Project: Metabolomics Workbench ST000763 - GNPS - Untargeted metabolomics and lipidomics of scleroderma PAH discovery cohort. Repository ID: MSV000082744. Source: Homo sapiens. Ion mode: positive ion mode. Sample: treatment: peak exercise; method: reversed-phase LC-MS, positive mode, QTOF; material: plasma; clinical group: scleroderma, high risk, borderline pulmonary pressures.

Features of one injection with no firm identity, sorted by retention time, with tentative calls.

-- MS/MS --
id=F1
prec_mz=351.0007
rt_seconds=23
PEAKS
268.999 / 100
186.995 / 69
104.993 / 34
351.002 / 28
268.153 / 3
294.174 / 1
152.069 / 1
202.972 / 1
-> Likely salt cluster ion: C8H12O8Na5+. Estimated probability 0.88.

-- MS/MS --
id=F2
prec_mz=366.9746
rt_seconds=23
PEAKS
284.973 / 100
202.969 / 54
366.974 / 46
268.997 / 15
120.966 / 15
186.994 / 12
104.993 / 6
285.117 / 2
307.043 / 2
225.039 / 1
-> Reads as inorganic or metal-containing ion. Estimated probability 0.80.

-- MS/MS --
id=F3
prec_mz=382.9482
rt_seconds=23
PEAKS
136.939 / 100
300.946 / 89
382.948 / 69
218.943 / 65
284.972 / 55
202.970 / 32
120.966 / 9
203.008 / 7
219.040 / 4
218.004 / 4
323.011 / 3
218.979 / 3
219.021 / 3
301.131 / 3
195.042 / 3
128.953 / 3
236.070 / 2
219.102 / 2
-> Reads as inorganic or metal-containing ion. Estimated probability 0.80.

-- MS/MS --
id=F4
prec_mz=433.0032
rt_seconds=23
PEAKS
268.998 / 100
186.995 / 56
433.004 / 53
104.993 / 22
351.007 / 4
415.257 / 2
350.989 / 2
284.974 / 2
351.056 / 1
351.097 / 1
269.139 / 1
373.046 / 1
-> Likely salt cluster ion: C10H15O10Na6+. Estimated probability 0.83.

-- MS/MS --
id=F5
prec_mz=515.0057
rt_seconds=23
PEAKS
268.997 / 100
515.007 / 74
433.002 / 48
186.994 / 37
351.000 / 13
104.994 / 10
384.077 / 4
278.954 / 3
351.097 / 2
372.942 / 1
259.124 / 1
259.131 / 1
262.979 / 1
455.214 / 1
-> Likely salt cluster ion: C12H18O12Na7+. Estimated probability 0.92.

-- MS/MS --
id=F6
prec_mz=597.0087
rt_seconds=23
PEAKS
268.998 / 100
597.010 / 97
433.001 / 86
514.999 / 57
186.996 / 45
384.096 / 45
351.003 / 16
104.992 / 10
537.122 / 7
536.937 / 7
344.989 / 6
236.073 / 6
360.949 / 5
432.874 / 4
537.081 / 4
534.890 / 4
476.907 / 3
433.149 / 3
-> Likely salt cluster ion: C14H21O14Na8+. Estimated probability 0.87.

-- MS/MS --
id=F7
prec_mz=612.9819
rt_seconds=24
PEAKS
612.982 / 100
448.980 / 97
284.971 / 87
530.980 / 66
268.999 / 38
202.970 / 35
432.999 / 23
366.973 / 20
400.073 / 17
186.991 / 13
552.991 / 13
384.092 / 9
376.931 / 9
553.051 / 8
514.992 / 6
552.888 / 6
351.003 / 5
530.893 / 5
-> Reads as inorganic or metal-containing ion. Estimated probability 0.80.

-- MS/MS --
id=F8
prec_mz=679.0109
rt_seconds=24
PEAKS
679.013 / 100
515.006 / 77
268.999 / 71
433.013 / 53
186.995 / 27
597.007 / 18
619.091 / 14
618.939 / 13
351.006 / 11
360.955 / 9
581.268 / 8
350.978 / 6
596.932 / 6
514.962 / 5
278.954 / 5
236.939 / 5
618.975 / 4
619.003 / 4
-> Likely salt cluster ion: C16H24O16Na9+. Estimated probability 0.87.

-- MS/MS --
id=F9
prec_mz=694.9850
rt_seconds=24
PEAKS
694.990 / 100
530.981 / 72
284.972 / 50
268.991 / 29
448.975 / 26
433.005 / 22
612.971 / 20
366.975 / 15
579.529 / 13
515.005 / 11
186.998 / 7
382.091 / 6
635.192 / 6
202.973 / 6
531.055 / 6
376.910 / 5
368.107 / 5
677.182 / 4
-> Likely salt cluster ion: C14H24O18PNa8+. Estimated probability 0.85.

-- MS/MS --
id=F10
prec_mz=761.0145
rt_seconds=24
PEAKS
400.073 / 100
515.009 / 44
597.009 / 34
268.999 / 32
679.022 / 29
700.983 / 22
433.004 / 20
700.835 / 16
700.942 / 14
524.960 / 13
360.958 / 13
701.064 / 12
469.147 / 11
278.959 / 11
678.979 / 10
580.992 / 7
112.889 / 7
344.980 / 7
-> Likely salt cluster ion: C18H27O18Na10+. A better scan would help confirm this. Estimated probability 0.85.

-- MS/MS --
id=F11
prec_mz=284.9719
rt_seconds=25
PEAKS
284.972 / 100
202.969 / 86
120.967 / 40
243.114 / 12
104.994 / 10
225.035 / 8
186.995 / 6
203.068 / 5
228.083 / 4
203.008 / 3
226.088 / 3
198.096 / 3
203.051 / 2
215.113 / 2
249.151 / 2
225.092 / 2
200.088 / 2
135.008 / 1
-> Reads as inorganic or metal-containing ion. Estimated probability 0.80.

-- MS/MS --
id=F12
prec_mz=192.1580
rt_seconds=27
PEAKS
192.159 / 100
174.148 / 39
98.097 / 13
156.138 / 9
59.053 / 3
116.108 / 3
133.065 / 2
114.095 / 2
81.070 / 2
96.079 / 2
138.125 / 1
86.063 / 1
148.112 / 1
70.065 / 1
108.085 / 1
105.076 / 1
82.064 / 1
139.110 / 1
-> Peaks explained: 174.148 C9H20NO2+, 98.097 C6H12N+. [M+H]+ of C9H21NO3, probably Triisopropanolamine, CC(O)CN(CC(C)O)CC(C)O. Class: Organonitrogen compounds. Estimated probability 0.87.
Possible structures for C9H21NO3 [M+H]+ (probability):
0.87 Triisopropanolamine, CC(O)CN(CC(C)O)CC(C)O
0.13 none of these

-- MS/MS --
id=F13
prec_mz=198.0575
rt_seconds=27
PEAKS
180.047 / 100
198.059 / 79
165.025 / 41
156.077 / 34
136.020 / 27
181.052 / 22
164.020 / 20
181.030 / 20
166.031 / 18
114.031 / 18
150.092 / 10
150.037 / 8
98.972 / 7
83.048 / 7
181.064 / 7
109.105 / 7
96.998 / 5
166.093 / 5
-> Tentative composition C9H12NO2S+. This spectrum alone may not be enough to confirm it.

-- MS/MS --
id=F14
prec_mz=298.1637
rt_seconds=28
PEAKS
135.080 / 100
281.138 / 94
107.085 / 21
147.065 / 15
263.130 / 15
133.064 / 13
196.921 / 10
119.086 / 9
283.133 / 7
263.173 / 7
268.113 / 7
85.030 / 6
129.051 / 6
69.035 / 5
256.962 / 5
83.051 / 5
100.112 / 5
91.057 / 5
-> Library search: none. Formula candidates: C15H24NO5+ (56% of fragment height); C13H25NNaO5+ (60% of fragment height). If right, neutral C15H20O5, [M+NH4]+. If C15H24NO5+: main product ions: 281.138 C15H21O5+, 147.065 C6H11O4+, 135.080 C9H11O+, 133.064 C9H9O+, 119.086 C9H11+, 107.085 C8H11+. Losses from the precursor: NH3 to 281.138.

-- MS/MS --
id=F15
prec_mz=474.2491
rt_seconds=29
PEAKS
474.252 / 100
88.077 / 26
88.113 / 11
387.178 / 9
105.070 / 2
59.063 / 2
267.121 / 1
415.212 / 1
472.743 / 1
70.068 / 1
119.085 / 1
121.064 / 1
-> Ion C27H32N5O3+, likely [M+H]+ of C27H31N5O3; structure open. Estimated probability 0.75.

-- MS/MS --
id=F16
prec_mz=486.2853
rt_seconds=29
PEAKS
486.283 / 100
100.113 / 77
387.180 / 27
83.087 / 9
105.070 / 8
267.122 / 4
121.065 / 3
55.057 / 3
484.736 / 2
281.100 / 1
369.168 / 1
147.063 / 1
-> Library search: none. Formula candidates: C28H40NO6+ (76% of fragment height). Low-mass fragments fit 105.070 C8H9+, 100.113 C6H14N+.

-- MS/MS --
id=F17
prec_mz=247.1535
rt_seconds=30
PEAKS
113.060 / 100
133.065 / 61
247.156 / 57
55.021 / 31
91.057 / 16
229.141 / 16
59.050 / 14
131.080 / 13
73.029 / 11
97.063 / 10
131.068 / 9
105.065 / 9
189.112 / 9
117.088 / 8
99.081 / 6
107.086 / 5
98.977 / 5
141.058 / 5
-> Ion C12H23O5+, likely [M+H]+ of C12H22O5; structure open. A better scan would help confirm this. Estimated probability 0.89.

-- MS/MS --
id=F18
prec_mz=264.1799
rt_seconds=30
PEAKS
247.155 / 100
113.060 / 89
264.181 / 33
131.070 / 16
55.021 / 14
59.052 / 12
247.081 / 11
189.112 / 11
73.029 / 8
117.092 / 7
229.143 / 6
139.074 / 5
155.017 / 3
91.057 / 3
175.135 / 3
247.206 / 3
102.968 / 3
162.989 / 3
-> Peaks explained: 247.155 C12H23O5+, 189.112 C9H17O4+, 131.070 C6H11O3+, 113.060 C6H9O2+. Ion C12H26NO5+, likely [M+NH4]+ of C12H22O5; structure open. Estimated probability 0.74.

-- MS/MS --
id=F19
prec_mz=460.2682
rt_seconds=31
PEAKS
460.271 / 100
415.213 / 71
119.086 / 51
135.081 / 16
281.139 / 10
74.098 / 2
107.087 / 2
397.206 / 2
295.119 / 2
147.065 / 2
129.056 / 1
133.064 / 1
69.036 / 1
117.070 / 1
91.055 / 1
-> Fragment formulas: 415.213 C24H31O6+, 281.139 C15H21O5+, 135.081 C9H11O+, 119.086 C9H11+. Tentative composition C26H38NO6+. Estimated probability 0.59.

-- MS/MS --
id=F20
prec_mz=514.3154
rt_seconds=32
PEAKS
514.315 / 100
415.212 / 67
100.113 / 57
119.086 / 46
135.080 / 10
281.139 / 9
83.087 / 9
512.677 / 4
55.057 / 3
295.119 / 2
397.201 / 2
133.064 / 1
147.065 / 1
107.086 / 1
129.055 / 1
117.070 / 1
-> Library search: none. Formula candidates: C30H44NO6+ (84% of fragment height). Low-mass fragments fit 119.086 C9H11+, 100.113 C6H14N+.

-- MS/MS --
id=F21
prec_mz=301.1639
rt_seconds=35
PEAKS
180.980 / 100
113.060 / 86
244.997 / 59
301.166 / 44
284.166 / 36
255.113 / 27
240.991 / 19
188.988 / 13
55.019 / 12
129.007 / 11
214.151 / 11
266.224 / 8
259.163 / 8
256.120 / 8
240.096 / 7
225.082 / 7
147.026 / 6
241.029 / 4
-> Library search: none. No formula scored well. Low-mass fragments fit 113.060 C6H9O2+, 55.019 C3H3O+.

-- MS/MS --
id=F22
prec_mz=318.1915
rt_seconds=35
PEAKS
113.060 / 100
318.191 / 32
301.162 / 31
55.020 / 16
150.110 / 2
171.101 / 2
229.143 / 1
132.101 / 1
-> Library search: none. No formula scored well. Low-mass fragments fit 113.060 C6H9O2+.

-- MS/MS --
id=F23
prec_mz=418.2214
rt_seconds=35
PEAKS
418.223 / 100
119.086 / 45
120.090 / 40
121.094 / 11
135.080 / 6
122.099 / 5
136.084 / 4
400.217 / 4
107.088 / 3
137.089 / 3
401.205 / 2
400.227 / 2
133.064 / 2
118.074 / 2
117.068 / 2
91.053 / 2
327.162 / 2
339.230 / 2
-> Tentative composition C23H32NO6+. This spectrum alone may not be enough to confirm it.

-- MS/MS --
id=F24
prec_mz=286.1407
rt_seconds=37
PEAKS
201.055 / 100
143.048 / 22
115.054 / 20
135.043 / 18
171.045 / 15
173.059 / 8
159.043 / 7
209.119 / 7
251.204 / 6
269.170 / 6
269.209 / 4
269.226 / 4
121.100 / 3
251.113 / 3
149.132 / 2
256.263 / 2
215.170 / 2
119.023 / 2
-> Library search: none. Formula candidates: C10H25NO6P+ (69% of fragment height). Low-mass fragments fit 115.054 C9H7+.

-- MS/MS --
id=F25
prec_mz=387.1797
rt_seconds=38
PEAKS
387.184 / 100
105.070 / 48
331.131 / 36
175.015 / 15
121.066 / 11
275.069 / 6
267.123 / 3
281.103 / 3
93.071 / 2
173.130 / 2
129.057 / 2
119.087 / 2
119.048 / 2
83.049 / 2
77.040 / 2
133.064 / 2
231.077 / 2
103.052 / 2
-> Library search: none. No formula scored well. Low-mass fragments fit 121.066 C8H9O+, 105.070 C8H9+.
